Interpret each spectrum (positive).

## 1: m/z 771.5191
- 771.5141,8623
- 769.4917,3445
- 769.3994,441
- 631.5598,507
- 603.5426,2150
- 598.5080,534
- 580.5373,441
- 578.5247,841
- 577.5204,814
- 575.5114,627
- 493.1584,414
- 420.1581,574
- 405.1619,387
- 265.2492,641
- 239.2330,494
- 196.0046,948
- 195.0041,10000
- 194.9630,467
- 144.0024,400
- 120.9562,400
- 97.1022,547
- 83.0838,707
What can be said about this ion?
Ion C40H77NaO10P+, likely [M+Na]+ of C40H77O10P; structure open. Likely class: Glycerophospholipids. Elutes at 507 s.
Peaks: 97.1022: C7H13+; 195.0041: C3H9NaO6P+; 265.2492: C16H34NaO+; 771.5141: C40H77NaO10P+ (precursor)

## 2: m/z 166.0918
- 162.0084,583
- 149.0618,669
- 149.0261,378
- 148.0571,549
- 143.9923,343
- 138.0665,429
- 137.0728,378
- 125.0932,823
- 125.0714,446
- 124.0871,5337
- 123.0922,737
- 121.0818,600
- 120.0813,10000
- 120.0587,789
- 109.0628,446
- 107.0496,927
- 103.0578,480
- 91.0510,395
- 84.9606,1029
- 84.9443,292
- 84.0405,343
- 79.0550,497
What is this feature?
Unknown. Elutes at 388 s.

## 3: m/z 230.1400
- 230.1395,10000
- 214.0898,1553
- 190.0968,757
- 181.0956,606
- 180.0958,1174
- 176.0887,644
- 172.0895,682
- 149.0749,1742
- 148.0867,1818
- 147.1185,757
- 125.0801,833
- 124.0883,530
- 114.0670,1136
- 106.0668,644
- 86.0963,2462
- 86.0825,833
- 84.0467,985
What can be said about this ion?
By mass alone: 148.0867 C8H10N3+, 86.0963 C5H12N+. Elutes at 511 s.

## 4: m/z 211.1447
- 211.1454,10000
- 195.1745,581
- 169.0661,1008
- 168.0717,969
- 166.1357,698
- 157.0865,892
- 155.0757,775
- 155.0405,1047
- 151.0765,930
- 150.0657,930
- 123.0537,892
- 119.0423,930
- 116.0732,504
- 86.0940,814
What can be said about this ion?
Best ion formula, uncertain: C11H19N2O2+. Elutes at 475 s.

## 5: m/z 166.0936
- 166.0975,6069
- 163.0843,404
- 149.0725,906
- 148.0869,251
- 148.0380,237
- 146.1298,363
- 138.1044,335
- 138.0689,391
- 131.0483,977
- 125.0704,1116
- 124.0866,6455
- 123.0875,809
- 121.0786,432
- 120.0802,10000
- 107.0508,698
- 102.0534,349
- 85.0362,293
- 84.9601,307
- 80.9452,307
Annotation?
Unassigned. Elutes at 451 s.

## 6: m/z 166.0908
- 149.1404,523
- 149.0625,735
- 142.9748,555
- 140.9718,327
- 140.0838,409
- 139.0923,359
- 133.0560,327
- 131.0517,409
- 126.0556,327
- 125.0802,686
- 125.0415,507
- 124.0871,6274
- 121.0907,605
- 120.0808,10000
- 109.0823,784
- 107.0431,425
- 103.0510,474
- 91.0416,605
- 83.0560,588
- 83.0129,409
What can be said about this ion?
No annotation. Elutes at 420 s.

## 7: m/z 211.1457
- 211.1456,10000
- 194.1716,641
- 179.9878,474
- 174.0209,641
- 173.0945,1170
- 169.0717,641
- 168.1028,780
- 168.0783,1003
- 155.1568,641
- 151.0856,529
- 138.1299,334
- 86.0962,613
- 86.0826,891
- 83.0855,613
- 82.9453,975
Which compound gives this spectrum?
Best ion formula, uncertain: C11H19N2O2+. This scan alone may not settle the call. Elutes at 509 s.

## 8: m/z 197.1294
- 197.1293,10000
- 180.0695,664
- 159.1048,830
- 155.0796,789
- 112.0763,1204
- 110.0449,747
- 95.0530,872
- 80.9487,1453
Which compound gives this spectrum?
Ion C10H17N2O2+, likely [M+H]+ of C10H16N2O2; structure open. Elutes at 482 s.

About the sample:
Organism or sample type: Escherichia coli
MS platform: maXis 4G
Preparation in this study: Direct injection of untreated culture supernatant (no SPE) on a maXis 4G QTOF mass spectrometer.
Method: direct injection, maXis 4G
Extract: untreated, no SPE
Material: culture supernatant
Setting: American Gut bloom isolates
Dataset: AMG Bloom Attack untreated supernatant
